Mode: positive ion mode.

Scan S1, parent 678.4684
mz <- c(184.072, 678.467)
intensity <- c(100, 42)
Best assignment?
C35H69NO9P+; most likely C35H68NO9P as [M+H]+. No structure assigned. Likely class: Glycerophospholipids. RT 10.5 min.
Annotated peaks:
184.072 C5H15NO4P+
678.467 C35H69NO9P+ precursor

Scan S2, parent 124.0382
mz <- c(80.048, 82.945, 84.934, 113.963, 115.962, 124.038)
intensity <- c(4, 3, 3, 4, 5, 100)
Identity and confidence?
Ion formula probably C6H6NO2+. This scan alone may not settle the call. RT 10.2 min.

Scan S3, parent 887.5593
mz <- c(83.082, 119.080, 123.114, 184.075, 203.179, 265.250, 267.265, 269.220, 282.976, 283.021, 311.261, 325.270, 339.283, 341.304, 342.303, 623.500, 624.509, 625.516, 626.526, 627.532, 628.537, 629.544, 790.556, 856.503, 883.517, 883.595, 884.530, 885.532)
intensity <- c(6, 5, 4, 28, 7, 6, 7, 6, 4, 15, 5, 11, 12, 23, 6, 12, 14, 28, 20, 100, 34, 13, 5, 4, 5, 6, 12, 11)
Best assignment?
Probably PI 38:4, C47H83O13P, as [M+H]+. RT 10.3 min.
Annotated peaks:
203.179 C15H23+
265.250 C18H33O+
267.265 C18H35O+
341.304 C21H41O3+
626.526 C41H70O4+•
627.532 C41H71O4+
629.544 C41H73O4+

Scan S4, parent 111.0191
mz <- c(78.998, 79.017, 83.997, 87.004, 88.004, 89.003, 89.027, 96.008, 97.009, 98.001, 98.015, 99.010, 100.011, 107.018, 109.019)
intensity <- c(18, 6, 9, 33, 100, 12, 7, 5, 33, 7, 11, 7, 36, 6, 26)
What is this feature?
No confident match or formula. RT 10.1 min.

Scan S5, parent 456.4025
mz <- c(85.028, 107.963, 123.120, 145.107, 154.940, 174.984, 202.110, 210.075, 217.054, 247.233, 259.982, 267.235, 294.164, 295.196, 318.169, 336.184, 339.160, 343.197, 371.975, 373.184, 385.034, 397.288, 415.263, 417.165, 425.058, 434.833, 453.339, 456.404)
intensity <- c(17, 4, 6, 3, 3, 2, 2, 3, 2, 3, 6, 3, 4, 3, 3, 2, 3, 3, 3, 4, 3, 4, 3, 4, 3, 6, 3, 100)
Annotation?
Ion formula probably C27H54NO4+. RT 10.4 min.

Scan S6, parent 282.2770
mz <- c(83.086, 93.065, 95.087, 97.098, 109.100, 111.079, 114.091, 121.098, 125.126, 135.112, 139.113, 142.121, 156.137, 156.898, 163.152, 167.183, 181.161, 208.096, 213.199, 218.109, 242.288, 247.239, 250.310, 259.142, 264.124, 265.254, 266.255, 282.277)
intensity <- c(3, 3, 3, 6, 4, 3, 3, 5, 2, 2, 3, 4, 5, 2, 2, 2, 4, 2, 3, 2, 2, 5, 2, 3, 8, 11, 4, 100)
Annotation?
Ion formula probably C18H36NO+. This scan alone may not settle the call. RT 10.3 min.

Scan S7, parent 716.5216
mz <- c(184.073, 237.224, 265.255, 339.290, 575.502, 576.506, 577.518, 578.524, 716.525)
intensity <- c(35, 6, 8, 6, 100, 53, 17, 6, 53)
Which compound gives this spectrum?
Losses from the precursor: C2H8NO4P to 575.502. Candidate ion formulas, none certain: C39H75NO8P+ (71% of fragment height). If right, neutral C39H74NO8P, [M+H]+. Under C39H75NO8P+: peaks explained: 577.518 C37H69O4+, 576.506 C33H71NO4P+, 575.502 C37H67O4+, 184.073 C5H15NO4P+. RT 11.0 min.

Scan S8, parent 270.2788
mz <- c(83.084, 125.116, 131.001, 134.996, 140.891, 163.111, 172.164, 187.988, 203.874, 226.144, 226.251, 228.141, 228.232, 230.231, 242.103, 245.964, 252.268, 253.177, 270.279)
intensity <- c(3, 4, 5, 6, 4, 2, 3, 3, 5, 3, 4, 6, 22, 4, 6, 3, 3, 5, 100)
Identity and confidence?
Ion formula probably C17H36NO+. RT 10.4 min.

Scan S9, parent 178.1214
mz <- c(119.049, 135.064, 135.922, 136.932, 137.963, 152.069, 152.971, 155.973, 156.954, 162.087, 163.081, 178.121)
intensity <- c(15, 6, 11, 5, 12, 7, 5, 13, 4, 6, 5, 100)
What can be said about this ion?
Ion formula probably C11H16NO+. This scan alone may not settle the call. RT 10.7 min.

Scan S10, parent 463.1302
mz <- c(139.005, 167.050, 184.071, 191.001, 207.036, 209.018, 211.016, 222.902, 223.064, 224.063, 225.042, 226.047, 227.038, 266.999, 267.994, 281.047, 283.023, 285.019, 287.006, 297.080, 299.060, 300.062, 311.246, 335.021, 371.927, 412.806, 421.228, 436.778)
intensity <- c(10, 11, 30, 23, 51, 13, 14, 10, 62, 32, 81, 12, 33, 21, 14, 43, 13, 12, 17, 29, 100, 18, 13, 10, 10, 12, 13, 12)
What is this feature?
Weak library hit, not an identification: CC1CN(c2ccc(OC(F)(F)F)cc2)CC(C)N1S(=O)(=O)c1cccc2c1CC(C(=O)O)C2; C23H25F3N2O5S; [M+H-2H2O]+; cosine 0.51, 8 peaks. RT 10.1 min.

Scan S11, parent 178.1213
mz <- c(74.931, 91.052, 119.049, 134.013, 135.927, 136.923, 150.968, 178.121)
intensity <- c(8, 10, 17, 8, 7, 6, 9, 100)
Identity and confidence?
Ion formula probably C11H16NO+. This scan alone may not settle the call. RT 9.9 min.

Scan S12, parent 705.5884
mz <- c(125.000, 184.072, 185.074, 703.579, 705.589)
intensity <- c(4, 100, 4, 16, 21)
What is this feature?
Composition C39H82N2O6P+; not identified further. RT 10.9 min.
Annotated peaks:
184.072 C5H15NO4P+
705.589 C39H82N2O6P+ precursor

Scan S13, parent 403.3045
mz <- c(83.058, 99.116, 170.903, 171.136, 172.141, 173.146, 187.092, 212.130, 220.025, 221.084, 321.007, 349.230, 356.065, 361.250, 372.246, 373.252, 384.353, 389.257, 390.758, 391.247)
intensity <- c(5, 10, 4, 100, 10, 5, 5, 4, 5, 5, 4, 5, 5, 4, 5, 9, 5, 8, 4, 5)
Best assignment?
[M+H]+ of C22H42O6; a weak lead is Triethylene glycol bis(2-ethylhexanoate), CCCCC(CC)C(=O)OCCOCCOCCOC(=O)C(CC)CCCC or something close to it. RT 10.6 min.
Candidates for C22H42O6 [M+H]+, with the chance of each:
Triethylene glycol bis(2-ethylhexanoate), CCCCC(CC)C(=O)OCCOCCOCCOC(=O)C(CC)CCCC (14%)
none of these (86%)
Annotated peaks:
99.116 C7H15+
171.136 C10H19O2+

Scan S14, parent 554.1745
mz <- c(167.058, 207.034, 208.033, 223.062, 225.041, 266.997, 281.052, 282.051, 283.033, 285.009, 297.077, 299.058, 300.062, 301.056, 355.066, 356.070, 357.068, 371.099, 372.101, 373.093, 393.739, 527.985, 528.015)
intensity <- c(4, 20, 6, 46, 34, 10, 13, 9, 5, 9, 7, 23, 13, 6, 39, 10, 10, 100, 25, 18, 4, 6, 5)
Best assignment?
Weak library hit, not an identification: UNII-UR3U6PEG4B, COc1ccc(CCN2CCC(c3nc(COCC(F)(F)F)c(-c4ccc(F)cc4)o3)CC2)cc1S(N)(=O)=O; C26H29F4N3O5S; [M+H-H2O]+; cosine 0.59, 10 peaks. RT 11.0 min.

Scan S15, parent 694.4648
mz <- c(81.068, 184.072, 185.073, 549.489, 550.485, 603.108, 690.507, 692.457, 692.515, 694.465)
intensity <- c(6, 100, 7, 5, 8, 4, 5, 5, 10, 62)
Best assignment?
Ion formula probably C35H69NO10P+. RT 10.3 min.
Candidates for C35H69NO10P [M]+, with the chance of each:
CCCCCCCCCCCC(=O)OC1C(COP(=O)(O)OCC[N+](C)(C)C)OC(OC)C1OC(=O)CCCCCCCCCCC (22%)
none of these (78%)
Annotated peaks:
184.072 C5H15NO4P+
694.465 C35H69NO10P+ precursor

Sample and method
Organism or sample type: Mus musculus
Mass spectrometer: Bruker impact HD (Q-TOF)
Study design: Untargeted metabolomics of maternal and fetal samples from mice at embryonic day 15.5 in a maternal immune stimulation (MIA) pregnancy model.
Time: embryonic day 15.5
Data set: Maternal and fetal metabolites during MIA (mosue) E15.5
Keywords: pregnancy, microbiome, fetomaternal, E15.5
